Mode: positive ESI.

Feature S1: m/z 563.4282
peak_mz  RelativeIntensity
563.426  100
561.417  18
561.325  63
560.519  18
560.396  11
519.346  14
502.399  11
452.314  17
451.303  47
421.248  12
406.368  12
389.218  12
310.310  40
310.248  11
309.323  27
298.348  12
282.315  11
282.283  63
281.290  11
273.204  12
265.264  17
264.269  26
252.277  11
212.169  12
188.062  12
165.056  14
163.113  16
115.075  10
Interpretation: Tentative composition C29H59N2O8+. A better scan would help confirm this. RT = 11.4 min

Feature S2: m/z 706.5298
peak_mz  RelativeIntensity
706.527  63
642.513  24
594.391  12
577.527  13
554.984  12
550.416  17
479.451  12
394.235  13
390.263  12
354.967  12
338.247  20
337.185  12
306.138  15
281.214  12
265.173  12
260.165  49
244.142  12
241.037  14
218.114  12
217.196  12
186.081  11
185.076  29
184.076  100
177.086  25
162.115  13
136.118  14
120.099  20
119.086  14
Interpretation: Losses from the precursor: CH2O2 + H2O to 642.513. Low-mass fragments fit 119.086 C9H11+. RT = 11.6 min

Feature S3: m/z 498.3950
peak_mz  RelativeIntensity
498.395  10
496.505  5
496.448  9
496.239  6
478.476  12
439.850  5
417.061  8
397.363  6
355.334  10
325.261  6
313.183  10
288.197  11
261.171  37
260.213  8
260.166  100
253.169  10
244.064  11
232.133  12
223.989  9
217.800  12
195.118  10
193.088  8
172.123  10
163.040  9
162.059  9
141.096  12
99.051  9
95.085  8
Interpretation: Tentative composition C32H52NO3+. Confidence 0.57. RT = 11.6 min

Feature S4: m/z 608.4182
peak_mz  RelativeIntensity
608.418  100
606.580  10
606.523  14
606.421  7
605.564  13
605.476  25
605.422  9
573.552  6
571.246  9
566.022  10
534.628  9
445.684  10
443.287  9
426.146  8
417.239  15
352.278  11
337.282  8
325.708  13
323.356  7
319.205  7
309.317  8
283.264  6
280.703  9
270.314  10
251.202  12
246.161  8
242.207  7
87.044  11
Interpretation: Tentative composition C36H60NNaO3P+. This ion alone may not settle the call. RT = 11.7 min

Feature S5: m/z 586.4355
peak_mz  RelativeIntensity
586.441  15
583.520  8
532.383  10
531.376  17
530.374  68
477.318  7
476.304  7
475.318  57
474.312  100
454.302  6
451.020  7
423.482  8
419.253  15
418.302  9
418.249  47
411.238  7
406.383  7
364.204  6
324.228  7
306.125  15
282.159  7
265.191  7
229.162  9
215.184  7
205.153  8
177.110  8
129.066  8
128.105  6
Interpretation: Losses from the precursor: C4H8 to 530.374. C36H61NO3P+; most likely C36H60NO3P as [M+H]+. No structure assigned. Class: Benzene and substituted derivatives. Confidence 0.78. RT = 11.7 min.
Chance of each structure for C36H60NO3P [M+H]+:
  CCCCN(CCCC)P(=O)(Oc1ccc(C(C)(C)C)cc1C(C)(C)C)Oc1ccc(C(C)(C)C)cc1C(C)(C)C (in silico), p=11%
  CC(C)(C)c1cc(C(C)(C)C)c(OP(N)(=O)Oc2c(C(C)(C)C)cc(C(C)(C)C)cc2C(C)(C)C)c(C(C)(C)C)c1 (in silico), p=3%
  something else, p=86%

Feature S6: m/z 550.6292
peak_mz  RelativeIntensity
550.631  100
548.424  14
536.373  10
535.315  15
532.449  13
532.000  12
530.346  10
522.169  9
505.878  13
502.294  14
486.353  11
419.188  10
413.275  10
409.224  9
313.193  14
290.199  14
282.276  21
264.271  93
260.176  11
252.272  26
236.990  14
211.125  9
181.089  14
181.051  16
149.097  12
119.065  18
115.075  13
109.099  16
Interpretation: Tentative composition C38H80N+. Some main peaks are unassigned, so the spectrum may be mixed. RT = 11.8 min

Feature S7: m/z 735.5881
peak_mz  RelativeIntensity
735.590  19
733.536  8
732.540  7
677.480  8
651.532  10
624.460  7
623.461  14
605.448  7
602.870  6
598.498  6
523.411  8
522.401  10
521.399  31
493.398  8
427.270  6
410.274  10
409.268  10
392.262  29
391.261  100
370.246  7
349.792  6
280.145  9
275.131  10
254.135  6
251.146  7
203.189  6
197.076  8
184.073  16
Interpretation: Formula candidates: C43H79N2O7+ (84% of fragment height). RT = 11.8 min

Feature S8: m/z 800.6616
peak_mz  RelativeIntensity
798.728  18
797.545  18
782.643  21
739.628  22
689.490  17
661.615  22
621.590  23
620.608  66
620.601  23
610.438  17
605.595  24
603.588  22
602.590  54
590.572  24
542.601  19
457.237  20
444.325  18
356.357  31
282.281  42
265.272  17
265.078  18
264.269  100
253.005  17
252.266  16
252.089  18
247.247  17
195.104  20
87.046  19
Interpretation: Losses from the precursor: C6H12O6 to 620.601. Likely the lipid HexCer 40:1;O3 (C46H89NO9, [M+H]+). RT = 12.0 min

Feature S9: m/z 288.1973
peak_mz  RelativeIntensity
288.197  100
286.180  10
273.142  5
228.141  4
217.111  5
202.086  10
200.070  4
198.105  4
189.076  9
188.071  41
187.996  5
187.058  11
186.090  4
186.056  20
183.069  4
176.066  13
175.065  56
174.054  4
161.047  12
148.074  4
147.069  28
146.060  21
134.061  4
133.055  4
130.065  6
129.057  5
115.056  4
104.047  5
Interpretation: The ion is C18H26NO2+. RT = 12.5 min

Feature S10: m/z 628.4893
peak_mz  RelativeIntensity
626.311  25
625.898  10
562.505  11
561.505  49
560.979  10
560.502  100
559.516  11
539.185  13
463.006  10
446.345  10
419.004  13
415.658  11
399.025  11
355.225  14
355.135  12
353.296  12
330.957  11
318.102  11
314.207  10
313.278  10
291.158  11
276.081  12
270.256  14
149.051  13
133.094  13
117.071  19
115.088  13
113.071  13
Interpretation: Low-mass fragments fit 117.071 C9H9+, 113.071 C5H9N2O+. RT = 12.5 min

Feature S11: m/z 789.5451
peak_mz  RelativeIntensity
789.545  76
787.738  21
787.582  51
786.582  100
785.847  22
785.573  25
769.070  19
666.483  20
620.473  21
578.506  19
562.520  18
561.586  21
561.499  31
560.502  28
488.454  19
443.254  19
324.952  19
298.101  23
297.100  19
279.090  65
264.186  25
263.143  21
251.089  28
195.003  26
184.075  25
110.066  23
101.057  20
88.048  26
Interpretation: Tentative composition C46H78O8P+. This ion alone may not settle the call. Some main peaks are unassigned, so the spectrum may be mixed. RT = 12.6 min

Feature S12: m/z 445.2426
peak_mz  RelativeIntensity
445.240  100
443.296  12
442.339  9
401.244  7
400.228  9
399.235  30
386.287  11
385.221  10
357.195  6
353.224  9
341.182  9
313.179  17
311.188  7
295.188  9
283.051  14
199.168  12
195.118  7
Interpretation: Losses from the precursor: CH2O2 to 399.235, C2H4O2 to 385.221. RT = 12.8 min

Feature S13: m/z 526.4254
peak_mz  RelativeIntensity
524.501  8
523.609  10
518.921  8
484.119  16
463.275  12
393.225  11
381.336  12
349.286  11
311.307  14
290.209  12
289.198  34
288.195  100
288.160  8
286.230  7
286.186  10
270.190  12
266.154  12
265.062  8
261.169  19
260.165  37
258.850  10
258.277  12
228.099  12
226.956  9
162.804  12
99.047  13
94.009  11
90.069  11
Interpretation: Tentative composition C34H56NO3+. Confidence 0.77. RT = 12.8 min

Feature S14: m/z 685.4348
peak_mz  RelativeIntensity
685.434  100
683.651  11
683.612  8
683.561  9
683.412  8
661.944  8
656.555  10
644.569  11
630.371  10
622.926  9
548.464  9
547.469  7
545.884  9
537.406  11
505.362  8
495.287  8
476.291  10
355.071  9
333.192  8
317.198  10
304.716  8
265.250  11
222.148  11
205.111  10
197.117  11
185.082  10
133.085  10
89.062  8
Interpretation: The ion is C42H63NaO4P+. This ion alone may not settle the call. RT = 12.8 min

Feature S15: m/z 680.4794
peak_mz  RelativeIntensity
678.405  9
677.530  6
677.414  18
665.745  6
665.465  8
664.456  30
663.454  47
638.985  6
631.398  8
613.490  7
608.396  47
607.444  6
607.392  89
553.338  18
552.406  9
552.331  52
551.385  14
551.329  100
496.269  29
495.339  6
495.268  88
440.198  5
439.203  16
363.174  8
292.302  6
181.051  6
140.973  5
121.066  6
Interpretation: Losses from the precursor: NH3 to 663.454. [M+NH4]+ of C42H63O4P, probably Tris(2,4-di-tert-butylphenyl)phosphate, CC(C)(C)c1ccc(OP(=O)(Oc2ccc(C(C)(C)C)cc2C(C)(C)C)Oc2ccc(C(C)(C)C)cc2C(C)(C)C)c(C(C)(C)C)c1. Class: Organic phosphoric acids and derivatives. Confidence 0.77. RT = 12.9 min.
Chance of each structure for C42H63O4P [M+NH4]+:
  Tris(2,4-di-tert-butylphenyl)phosphate, CC(C)(C)c1ccc(OP(=O)(Oc2ccc(C(C)(C)C)cc2C(C)(C)C)Oc2ccc(C(C)(C)C)cc2C(C)(C)C)c(C(C)(C)C)c1, p=77%
  something else, p=23%

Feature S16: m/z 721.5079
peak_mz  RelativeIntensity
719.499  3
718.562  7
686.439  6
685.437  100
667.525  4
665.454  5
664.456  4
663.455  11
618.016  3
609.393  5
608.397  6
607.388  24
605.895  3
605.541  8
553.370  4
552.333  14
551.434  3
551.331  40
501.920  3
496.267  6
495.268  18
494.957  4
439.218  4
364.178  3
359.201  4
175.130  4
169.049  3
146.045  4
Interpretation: Tentative composition C44H70N2O4P+. This ion alone may not settle the call. Confidence 0.84. RT = 12.9 min

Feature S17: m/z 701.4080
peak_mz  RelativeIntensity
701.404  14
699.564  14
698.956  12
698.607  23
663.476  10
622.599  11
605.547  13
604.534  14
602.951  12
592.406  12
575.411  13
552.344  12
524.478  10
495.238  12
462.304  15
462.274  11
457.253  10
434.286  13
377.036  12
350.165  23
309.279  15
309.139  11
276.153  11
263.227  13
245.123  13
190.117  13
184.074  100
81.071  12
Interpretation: Low-mass fragments fit 81.071 C6H9+. Formula candidates: C41H54FN4O5+ (72% of fragment height). RT = 12.9 min

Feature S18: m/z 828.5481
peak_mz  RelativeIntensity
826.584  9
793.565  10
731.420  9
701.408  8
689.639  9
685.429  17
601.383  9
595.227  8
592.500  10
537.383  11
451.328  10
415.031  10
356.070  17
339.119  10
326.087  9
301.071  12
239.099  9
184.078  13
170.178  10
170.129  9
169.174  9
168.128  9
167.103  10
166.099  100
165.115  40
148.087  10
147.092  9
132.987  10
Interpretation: A weak lead: PC 40:8;O, C48H80NO9P, [M+H-H2O]+. A better scan would help confirm this. Confidence 0.53. RT = 13.0 min

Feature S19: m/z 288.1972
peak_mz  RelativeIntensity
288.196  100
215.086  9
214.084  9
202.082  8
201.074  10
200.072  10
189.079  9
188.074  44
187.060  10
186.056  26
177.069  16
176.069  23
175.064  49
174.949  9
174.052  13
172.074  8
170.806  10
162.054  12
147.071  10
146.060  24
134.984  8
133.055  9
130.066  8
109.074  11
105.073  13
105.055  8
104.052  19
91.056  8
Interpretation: Tentative composition C18H26NO2+. RT = 13.1 min

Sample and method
Source given for the study: Homo sapiens
Mass spectrometer: maXis
Preparation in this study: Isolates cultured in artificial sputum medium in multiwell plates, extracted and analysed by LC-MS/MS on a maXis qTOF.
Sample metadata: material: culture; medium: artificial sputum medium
Project: CF Strains ASM Media
